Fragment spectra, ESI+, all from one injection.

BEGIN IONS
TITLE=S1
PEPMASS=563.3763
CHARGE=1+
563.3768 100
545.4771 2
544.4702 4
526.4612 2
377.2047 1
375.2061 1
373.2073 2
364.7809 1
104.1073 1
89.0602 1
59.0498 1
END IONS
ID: Ion formula C27H56NaO10+; adduct and structure open. Another ion of the same compound would help confirm this. Elutes at 2477 s.

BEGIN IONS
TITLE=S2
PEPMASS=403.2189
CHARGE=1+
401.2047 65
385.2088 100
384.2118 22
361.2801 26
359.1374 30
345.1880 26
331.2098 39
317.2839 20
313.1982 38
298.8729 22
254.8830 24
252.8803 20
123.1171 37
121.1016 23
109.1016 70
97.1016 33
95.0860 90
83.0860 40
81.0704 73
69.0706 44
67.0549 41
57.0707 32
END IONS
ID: Precursor loses H2O to 385.2088. Candidate ion formulas, none certain: C17H31N4O7+ (67% of fragment height). If right, neutral C17H30N4O7, [M+H]+. If C17H31N4O7+: fragment formulas: 385.2088 C17H29N4O6+, 95.0860 C7H11+. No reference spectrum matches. Elutes at 2476 s.

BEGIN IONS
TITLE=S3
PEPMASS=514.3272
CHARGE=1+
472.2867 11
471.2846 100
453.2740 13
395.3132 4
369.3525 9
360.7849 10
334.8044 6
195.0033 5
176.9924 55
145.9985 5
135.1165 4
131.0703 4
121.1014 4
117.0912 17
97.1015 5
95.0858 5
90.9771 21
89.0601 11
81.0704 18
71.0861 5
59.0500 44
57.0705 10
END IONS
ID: Assigned ions: 471.2846 C23H45NaO6P+, 453.2740 C23H43NaO5P+, 176.9924 C3H7NaO5P+, 117.0912 C6H13O2+, 81.0704 C6H9+, 59.0500 C3H7O+. A weak lead: LPE O-20:2, C25H50NO6P, [M+Na]+. Elutes at 2469 s.

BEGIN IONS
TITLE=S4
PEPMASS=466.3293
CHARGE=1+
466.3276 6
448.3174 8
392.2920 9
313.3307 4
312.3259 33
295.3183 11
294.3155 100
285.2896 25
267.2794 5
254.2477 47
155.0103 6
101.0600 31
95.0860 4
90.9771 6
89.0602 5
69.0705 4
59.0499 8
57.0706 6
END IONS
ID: Fragments: 294.3155 C20H40N+, 254.2477 C16H32NO+, 101.0600 C5H9O2+, 59.0499 C3H7O+. Likely formula C23H48NO6P ([M+H]+, ion C23H49NO6P+). Likely class: Glycerophospholipids. Elutes at 2481 s.

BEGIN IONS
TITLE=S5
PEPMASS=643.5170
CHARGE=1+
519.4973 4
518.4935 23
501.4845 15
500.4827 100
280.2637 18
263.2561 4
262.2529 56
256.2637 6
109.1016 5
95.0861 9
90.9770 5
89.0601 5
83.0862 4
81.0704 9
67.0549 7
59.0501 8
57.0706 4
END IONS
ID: Peaks explained: 518.4935 C34H64NO2+, 500.4827 C34H62NO+, 280.2637 C18H34NO+, 262.2529 C18H32N+. [M+H]+ of C36H71N2O5P; a weak lead is CCCCCCCCCC=CCCC=CC(O)C(COP(=O)(O)CCN)NC(=O)CCCCCCCCCCCCCCC or something close to it. Likely class: Sphingolipids. Elutes at 2467 s.
Possible structures for C36H71N2O5P [M+H]+ (probability): 0.38 CCCCCCCCCC=CCCC=CC(O)C(COP(=O)(O)CCN)NC(=O)CCCCCCCCCCCCCCC | 0.62 none of these

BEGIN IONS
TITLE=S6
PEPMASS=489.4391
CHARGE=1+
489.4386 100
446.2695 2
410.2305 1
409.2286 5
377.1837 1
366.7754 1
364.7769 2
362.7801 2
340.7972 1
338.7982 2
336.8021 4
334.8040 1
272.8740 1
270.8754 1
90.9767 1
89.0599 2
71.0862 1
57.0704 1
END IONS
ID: Ion formula C29H58N2NaO2+; adduct and structure open. Another ion of the same compound would help confirm this. Elutes at 2482 s.

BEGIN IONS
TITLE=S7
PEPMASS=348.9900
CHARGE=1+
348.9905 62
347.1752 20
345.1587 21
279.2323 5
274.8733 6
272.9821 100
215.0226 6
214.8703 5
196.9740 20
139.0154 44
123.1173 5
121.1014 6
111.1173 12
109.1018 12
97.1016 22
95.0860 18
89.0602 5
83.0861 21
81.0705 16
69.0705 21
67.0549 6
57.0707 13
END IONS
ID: Assigned ions: 97.1016 C7H13+, 95.0860 C7H11+, 83.0861 C6H11+, 69.0705 C5H9+. Tentative composition C9H18Cl3NaO4P+. Elutes at 2480 s.

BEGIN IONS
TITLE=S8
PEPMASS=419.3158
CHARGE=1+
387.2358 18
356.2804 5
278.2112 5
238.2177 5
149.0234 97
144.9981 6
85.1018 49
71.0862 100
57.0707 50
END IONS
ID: Small ions: 85.1018 C6H13+, 71.0862 C5H11+. No formula scored well. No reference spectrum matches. Elutes at 2487 s.

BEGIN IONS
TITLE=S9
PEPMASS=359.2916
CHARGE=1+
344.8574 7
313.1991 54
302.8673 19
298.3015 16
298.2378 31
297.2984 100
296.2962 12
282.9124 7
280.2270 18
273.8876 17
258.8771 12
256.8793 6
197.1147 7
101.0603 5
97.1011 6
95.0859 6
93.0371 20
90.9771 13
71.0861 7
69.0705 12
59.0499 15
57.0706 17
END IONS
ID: Ion formula C22H40NaO2+; adduct and structure open. Another ion of the same compound would help confirm this. Elutes at 2480 s.

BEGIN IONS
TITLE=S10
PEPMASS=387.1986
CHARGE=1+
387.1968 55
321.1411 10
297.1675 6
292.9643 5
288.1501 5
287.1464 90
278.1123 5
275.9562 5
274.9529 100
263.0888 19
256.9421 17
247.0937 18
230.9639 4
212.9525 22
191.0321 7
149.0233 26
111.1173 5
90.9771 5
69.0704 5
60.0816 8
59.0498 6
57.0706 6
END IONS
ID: Small ions: 111.1173 C8H15+, 69.0704 C5H9+, 59.0498 C3H7O+, 57.0706 C4H9+. No formula scored well. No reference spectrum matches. Elutes at 2480 s.

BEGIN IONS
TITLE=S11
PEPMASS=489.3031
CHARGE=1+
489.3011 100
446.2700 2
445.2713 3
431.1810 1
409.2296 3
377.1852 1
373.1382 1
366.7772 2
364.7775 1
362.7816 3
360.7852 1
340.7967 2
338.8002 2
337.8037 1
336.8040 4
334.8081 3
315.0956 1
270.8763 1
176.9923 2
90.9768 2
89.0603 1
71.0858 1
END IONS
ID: Small ions: 89.0603 C4H9O2+, 71.0858 C5H11+. No formula scored well. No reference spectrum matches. Elutes at 2487 s.

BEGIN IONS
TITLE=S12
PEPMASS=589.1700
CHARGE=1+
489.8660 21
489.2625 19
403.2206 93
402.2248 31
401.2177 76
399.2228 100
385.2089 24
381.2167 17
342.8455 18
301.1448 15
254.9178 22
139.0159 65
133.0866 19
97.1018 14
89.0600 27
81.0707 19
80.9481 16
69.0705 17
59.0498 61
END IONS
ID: Small ions: 133.0866 C6H13O3+, 97.1018 C7H13+, 89.0600 C4H9O2+, 81.0707 C6H9+, 69.0705 C5H9+, 59.0498 C3H7O+. No formula scored well. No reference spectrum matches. Elutes at 2481 s.

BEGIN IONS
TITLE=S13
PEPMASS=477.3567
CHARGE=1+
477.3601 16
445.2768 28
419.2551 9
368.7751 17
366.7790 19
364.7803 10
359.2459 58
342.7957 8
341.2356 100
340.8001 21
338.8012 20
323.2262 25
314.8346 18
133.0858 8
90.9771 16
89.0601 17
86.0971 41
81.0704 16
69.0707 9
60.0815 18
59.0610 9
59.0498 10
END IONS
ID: Small ions: 89.0601 C4H9O2+, 86.0971 C5H12N+, 81.0704 C6H9+, 69.0707 C5H9+, 60.0815 C3H10N+, 59.0610 C2H7N2+, 59.0498 C3H7O+. No formula scored well. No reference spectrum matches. Elutes at 2468 s.

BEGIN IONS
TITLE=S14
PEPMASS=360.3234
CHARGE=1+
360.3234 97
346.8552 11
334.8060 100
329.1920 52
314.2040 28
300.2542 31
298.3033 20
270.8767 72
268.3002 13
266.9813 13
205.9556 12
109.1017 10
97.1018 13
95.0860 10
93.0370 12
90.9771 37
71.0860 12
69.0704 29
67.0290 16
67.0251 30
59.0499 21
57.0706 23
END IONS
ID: Tentative composition C22H43NNaO+. Another ion of the same compound would help confirm this. Elutes at 2467 s.

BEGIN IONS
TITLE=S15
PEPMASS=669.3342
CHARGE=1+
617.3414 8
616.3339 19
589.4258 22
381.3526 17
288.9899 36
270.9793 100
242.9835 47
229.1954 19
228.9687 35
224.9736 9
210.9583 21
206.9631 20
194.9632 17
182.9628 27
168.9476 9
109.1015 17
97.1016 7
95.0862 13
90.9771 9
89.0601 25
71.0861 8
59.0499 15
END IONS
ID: Small ions: 109.1015 C8H13+, 97.1016 C7H13+, 95.0862 C7H11+, 89.0601 C4H9O2+, 71.0861 C5H11+, 59.0499 C3H7O+. No formula scored well. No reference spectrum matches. Elutes at 2497 s.

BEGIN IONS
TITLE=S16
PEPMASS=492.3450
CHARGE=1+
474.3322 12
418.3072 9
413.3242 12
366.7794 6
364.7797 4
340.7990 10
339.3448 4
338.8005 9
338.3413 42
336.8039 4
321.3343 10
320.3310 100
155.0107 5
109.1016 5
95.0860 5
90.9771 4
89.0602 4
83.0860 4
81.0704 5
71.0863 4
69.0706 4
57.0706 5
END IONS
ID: Fragments: 155.0107 C3H8O5P+, 109.1016 C8H13+, 95.0860 C7H11+, 57.0706 C4H9+. Ion formula C25H51NO6P+; adduct and structure open. Elutes at 2492 s.

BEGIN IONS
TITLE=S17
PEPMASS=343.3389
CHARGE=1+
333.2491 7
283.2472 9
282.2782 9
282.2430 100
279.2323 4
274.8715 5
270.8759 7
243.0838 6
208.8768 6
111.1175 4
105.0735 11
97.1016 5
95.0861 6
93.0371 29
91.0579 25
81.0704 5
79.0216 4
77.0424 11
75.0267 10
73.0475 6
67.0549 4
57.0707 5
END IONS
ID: Small ions: 95.0861 C7H11+, 81.0704 C6H9+. No formula scored well. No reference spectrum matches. Elutes at 2496 s.

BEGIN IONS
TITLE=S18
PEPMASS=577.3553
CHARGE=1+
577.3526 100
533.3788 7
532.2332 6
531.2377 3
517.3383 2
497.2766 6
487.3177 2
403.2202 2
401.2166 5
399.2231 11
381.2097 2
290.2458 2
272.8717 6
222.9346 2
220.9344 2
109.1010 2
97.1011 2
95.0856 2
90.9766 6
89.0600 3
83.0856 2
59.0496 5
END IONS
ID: Small ions: 109.1010 C8H13+, 97.1011 C7H13+, 95.0856 C7H11+, 89.0600 C4H9O2+, 83.0856 C6H11+, 59.0496 C3H7O+. No formula scored well. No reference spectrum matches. Elutes at 2481 s.

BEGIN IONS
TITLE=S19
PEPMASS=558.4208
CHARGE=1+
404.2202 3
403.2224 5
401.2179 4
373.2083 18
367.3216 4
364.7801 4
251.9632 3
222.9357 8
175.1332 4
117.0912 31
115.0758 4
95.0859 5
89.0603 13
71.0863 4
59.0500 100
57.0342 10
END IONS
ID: Fragments: 117.0912 C6H13O2+, 59.0500 C3H7O+. Tentatively PPG (9), CC(O)COC(C)COC(C)COC(C)COC(C)COC(C)COC(C)COC(C)COC(C)CO (C27H56O10, [M+NH4]+). Likely class: Organooxygen compounds. Elutes at 2486 s.
Possible structures for C27H56O10 [M+NH4]+ (probability): 0.55 PPG (9), CC(O)COC(C)COC(C)COC(C)COC(C)COC(C)COC(C)COC(C)COC(C)CO | 0.45 none of these

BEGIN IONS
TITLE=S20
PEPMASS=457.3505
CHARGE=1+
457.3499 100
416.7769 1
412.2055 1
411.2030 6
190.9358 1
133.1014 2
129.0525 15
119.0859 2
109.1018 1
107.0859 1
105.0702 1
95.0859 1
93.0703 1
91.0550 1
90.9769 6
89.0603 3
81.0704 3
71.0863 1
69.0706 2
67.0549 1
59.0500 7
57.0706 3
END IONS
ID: Small ions: 133.1014 C10H13+, 119.0859 C9H11+, 95.0859 C7H11+, 91.0550 C7H7+, 89.0603 C4H9O2+, 81.0704 C6H9+, 69.0706 C5H9+, 57.0706 C4H9+. No formula scored well. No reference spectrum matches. Elutes at 2470 s.

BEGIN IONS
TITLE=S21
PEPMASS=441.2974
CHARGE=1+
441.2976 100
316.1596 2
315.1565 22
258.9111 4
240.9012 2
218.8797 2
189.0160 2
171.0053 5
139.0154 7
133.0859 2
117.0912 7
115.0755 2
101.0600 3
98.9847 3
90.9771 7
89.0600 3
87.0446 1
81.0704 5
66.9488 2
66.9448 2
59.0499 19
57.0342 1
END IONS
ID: Assigned ions: 117.0912 C6H13O2+, 59.0499 C3H7O+. Tentative composition C26H42NaO4+. Elutes at 2476 s.

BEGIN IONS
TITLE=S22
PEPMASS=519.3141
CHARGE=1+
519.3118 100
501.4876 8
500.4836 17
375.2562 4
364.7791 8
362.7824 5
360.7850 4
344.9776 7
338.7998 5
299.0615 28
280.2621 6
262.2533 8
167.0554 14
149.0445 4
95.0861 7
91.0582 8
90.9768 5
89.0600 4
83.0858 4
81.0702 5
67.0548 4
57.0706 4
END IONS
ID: Reads as siloxane background ion. This scan alone may not settle the call. Elutes at 2492 s.

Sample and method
Organism: Vulcanidas insolatus
MS platform: Q Exactive
Preparation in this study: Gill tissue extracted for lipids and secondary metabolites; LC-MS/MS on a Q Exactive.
Material: gill tissue
Title: Bathymodiolus comp
MassIVE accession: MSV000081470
